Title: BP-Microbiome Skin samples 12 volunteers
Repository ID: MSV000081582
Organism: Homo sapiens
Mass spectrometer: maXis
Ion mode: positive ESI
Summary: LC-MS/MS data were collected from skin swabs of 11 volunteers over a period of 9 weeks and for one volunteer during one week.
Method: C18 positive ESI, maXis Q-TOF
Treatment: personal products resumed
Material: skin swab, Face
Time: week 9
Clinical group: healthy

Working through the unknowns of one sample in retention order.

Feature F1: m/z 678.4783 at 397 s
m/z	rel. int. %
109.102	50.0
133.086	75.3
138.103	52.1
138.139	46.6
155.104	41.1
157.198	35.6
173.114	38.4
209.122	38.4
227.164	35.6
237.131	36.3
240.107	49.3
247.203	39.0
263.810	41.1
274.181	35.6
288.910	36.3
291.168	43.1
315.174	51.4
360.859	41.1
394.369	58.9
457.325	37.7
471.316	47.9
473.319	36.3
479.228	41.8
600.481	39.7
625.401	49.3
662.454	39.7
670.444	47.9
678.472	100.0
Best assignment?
Tentative composition C35H68NO11+. This scan alone may not settle the call.

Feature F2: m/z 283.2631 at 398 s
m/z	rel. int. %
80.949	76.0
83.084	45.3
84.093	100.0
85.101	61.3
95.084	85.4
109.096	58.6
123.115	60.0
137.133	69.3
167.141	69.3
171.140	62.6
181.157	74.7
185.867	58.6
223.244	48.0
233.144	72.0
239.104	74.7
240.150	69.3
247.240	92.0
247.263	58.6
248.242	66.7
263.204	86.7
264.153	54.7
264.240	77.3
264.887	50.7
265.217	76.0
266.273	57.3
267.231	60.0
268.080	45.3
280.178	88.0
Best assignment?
Tentative composition C18H35O2+. Some main peaks are unassigned, so the spectrum may be mixed.

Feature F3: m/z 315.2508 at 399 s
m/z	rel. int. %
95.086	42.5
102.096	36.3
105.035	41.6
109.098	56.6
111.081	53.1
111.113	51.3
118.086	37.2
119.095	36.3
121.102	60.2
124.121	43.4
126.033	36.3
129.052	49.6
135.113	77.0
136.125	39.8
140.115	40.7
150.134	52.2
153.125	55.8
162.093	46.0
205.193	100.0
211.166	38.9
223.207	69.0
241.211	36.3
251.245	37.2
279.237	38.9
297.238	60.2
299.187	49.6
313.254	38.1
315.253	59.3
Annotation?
Composition C18H35O4+; not identified further. This scan alone may not settle the call. Some main peaks are unassigned, so the spectrum may be mixed.

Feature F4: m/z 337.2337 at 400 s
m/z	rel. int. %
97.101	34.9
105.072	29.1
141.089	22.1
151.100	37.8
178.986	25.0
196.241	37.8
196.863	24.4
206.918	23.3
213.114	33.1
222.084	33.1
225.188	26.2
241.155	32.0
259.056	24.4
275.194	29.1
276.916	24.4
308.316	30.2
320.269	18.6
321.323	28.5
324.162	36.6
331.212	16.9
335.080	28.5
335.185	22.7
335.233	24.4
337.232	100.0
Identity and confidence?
Tentative composition C18H34NaO4+. This ion alone may not settle the call.

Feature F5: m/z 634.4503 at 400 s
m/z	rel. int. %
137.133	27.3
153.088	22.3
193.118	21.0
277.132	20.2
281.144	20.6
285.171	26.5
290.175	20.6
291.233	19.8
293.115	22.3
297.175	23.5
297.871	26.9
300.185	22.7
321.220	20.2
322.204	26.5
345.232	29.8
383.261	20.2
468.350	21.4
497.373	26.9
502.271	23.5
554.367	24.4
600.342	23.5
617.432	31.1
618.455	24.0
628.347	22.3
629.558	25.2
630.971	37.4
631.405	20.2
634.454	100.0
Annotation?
Tentative composition C33H64NO10+. This scan alone may not settle the call.

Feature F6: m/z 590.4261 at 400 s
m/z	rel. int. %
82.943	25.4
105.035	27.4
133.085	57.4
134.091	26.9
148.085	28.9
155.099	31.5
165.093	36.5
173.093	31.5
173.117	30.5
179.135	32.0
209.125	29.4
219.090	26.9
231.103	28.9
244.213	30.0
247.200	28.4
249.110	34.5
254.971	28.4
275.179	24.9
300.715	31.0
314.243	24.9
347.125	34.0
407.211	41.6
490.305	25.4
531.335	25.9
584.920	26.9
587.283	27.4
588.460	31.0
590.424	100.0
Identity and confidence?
Tentative composition C31H60NO9+. This scan alone may not settle the call. Some main peaks are unassigned, so the spectrum may be mixed.

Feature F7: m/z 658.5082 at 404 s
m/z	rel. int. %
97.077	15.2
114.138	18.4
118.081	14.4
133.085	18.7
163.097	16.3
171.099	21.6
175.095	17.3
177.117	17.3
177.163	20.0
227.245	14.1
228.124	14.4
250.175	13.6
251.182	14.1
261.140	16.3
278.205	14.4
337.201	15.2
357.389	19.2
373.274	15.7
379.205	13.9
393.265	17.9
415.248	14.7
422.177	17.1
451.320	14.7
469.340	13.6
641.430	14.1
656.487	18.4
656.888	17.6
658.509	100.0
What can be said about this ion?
Tentative composition C33H72NO11+. This scan alone may not settle the call. Some main peaks are unassigned, so the spectrum may be mixed.

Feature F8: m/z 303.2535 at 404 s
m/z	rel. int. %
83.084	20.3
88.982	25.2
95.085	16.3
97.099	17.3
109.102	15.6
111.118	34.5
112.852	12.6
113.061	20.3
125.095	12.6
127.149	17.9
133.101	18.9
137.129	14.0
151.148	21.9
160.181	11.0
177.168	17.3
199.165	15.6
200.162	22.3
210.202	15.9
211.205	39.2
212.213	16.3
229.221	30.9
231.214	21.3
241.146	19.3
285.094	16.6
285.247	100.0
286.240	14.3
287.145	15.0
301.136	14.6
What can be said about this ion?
Composition C17H35O4+; not identified further.

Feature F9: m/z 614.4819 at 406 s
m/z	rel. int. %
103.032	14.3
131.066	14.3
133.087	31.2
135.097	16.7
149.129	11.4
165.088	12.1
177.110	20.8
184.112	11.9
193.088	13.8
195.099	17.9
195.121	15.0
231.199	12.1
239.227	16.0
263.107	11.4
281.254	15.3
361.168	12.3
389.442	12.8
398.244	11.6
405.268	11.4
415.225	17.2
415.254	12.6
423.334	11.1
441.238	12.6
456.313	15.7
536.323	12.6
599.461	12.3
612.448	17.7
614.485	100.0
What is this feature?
Composition C31H68NO10+; not identified further. This scan alone may not settle the call.

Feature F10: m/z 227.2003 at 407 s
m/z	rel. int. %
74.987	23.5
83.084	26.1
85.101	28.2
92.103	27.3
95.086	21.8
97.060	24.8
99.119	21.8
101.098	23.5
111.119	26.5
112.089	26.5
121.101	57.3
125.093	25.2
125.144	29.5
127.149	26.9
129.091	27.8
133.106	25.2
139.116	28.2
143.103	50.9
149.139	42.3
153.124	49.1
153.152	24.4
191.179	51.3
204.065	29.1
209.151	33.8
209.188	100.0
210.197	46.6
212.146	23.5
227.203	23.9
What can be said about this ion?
Composition C14H27O2+; not identified further. Some main peaks are unassigned, so the spectrum may be mixed.

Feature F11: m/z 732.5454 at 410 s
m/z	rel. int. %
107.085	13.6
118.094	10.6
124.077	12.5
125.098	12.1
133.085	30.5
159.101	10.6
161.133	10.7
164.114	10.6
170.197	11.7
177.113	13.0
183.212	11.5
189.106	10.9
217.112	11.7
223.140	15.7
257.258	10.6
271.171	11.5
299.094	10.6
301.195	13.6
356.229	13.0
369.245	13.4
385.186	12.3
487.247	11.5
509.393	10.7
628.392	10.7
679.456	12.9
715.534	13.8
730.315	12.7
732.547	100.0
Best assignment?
Tentative composition C36H78NO13+. This scan alone may not settle the call.

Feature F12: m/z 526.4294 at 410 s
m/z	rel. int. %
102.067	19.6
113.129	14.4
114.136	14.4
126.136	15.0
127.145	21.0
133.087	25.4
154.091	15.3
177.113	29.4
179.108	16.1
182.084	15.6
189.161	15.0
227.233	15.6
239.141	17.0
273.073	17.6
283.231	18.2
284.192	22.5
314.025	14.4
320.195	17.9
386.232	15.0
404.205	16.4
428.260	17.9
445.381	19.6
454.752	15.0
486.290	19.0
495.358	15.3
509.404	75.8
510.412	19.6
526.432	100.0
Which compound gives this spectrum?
Tentative composition C27H60NO8+. This scan alone may not settle the call. Some main peaks are unassigned, so the spectrum may be mixed.

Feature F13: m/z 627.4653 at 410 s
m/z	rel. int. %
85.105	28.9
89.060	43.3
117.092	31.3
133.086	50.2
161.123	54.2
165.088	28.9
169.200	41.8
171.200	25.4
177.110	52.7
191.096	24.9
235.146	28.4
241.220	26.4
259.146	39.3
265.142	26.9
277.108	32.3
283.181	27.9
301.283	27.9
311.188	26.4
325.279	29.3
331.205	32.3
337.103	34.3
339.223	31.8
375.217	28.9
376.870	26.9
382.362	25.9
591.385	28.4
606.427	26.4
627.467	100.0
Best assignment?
Tentative composition C32H67O11+. This scan alone may not settle the call. Some main peaks are unassigned, so the spectrum may be mixed.

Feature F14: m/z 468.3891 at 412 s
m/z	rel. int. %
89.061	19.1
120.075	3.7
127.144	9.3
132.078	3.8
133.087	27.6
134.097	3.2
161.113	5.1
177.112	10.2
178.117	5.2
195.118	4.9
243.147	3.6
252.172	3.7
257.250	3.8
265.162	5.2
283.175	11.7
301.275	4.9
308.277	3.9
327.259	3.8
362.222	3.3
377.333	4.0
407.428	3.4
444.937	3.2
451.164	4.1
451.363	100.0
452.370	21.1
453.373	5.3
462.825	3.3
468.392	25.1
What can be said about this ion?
Likely formula C24H50O7 ([M+NH4]+, ion C24H54NO7+). This scan alone may not settle the call.
Ranked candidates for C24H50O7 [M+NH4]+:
- Hexaethylene glycol monododecyl ether, CCCCCCCCCCCCOCCOCCOCCOCCOCCOCCO: 0.24
- CC(C)CC(C)CC(OCCOCCOCCOCCOCCOCCO)C(C)(C)C: 0.03
- not listed: 0.73
Peak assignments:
- 468.392: C24H54NO7+ precursor
- 451.363: C24H51O7+
- 283.175: C12H27O7+

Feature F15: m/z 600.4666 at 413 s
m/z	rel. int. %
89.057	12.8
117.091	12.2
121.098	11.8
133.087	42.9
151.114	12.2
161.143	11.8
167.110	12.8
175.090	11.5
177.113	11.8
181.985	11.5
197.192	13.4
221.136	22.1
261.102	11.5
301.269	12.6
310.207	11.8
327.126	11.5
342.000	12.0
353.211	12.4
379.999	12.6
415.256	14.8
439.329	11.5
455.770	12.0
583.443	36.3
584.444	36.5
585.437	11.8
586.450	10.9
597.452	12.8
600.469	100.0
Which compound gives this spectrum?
Composition C30H66NO10+; not identified further. This scan alone may not settle the call.
